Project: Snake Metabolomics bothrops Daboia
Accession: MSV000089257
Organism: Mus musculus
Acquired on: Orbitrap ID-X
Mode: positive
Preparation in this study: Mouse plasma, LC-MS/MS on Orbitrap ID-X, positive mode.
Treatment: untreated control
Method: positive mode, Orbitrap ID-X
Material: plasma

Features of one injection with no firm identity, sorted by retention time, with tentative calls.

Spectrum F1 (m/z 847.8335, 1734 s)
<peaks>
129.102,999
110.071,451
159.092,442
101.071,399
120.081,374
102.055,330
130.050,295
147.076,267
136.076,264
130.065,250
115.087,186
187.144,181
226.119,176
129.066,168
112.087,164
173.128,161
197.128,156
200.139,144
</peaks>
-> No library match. Formula: undetermined.

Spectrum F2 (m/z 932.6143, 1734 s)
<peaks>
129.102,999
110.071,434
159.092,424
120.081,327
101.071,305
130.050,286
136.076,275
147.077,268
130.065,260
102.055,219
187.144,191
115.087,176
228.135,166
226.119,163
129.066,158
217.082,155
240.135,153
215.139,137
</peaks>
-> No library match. Formula: undetermined.

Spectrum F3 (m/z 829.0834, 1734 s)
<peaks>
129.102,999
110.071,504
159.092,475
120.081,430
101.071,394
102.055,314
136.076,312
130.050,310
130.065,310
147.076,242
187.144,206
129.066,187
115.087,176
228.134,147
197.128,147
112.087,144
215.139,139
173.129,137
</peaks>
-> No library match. Formula: undetermined.

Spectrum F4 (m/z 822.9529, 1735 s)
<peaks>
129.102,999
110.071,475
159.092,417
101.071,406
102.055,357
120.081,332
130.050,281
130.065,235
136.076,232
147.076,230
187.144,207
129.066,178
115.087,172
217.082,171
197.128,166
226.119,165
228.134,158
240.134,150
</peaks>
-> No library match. Formula: undetermined.

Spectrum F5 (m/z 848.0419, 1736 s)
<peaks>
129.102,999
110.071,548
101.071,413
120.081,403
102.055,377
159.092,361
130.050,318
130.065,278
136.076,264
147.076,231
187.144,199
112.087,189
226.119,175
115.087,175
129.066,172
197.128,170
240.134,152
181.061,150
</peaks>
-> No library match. Formula: undetermined.

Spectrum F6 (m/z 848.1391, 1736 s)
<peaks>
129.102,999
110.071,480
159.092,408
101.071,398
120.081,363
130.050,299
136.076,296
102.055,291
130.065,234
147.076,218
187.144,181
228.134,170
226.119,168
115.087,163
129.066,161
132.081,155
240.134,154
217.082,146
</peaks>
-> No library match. Formula: undetermined.

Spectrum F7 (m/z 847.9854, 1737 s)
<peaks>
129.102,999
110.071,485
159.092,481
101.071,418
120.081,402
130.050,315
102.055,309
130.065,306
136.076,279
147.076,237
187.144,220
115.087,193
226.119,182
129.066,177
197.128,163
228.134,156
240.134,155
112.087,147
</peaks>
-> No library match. Formula: undetermined.

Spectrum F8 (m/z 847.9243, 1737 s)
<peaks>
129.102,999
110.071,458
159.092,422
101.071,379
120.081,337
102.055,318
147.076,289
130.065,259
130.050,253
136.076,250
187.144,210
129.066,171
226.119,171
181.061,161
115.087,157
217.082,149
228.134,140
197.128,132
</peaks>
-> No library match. Formula: undetermined.

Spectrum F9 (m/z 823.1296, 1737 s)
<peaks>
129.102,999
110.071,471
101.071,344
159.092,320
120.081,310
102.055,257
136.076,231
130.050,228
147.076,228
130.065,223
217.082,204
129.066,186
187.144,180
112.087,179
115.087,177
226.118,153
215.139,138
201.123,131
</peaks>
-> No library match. Formula: undetermined.

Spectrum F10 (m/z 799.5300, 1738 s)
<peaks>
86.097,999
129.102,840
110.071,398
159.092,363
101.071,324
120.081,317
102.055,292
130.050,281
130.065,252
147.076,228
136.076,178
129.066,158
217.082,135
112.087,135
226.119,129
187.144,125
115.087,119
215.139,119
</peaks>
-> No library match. Formula: undetermined.

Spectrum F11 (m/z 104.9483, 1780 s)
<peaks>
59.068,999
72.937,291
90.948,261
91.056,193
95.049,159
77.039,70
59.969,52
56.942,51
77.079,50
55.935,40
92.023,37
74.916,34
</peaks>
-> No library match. Formula: undetermined.

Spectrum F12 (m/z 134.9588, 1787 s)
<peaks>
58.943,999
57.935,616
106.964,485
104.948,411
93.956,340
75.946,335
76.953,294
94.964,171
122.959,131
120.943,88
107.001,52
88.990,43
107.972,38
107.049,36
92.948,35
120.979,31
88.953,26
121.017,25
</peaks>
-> Likely inorganic or metal-containing ion.

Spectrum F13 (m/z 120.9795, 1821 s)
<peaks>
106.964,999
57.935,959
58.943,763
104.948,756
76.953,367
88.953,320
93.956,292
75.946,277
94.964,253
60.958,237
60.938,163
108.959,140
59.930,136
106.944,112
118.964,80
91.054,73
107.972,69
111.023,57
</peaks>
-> Likely inorganic or metal-containing ion.

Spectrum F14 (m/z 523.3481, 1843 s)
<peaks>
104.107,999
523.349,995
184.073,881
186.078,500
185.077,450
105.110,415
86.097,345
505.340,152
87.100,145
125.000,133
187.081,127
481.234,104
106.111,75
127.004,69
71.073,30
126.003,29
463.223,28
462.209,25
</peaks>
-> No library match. Formula: undetermined.

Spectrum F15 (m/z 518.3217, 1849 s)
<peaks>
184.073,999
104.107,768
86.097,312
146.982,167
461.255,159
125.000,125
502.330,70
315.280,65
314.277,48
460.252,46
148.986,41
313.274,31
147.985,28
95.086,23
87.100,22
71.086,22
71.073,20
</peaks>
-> Ion C26H49NO7P+, likely [M+H]+ of C26H48NO7P; structure open. Class: Glycerophospholipids.
Peaks:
- 86.097 = C5H12N+
- 104.107 = C5H14NO+
- 125.000 = C2H6O4P+
- 184.073 = C5H15NO4P+
- 461.255 = C22H40NO7P+•

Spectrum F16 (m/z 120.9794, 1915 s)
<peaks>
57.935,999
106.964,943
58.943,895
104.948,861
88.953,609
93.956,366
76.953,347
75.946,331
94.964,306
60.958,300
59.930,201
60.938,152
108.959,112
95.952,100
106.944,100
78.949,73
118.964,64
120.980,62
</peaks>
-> Likely inorganic or metal-containing ion.

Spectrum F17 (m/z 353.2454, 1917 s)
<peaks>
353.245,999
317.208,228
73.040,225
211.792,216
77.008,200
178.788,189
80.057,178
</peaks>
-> Ion formula probably C22H34NaO2+.

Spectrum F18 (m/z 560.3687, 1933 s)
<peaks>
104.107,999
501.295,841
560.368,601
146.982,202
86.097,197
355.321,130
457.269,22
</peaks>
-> Tentatively the lipid LPC 19:0 (C27H56NO7P, [M+Na]+).
Peaks:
- 86.097 = C5H12N+
- 104.107 = C5H14NO+
- 146.982 = C2H5NaO4P+
- 355.321 = C22H43O3+
- 501.295 = C24H47NaO7P+ loss of C3H9N
- 560.368 = C27H56NNaO7P+ precursor

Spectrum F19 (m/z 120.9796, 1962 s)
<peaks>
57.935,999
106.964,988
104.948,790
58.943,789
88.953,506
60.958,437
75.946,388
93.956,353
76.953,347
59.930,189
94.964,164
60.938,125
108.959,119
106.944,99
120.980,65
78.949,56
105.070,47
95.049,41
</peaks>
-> Likely inorganic or metal-containing ion.

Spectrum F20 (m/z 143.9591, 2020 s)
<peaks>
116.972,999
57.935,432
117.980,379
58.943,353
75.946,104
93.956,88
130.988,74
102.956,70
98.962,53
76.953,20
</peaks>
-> Likely inorganic or metal-containing ion.

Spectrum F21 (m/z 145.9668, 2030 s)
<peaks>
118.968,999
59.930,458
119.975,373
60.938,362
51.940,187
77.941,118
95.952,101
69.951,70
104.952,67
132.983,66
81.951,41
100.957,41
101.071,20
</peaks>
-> Likely inorganic or metal-containing ion.

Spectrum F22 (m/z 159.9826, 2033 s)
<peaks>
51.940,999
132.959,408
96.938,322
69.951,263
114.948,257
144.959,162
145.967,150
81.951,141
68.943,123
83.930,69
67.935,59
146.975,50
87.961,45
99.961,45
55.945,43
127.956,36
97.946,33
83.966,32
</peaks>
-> Likely inorganic or metal-containing ion.

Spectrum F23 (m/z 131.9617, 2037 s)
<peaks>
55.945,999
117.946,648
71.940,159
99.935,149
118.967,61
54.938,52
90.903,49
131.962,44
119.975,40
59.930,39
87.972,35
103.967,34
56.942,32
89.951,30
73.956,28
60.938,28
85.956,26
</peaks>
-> Likely inorganic or metal-containing ion.

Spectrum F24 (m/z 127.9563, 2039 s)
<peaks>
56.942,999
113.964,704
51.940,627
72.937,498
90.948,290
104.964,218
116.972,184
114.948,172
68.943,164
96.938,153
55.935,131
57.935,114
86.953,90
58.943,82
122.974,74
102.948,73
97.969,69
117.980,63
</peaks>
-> Likely inorganic or metal-containing ion.

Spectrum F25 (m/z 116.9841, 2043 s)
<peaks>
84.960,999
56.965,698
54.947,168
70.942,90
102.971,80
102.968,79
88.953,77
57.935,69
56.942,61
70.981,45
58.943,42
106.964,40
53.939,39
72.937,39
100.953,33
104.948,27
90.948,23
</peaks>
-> Likely inorganic or metal-containing ion.
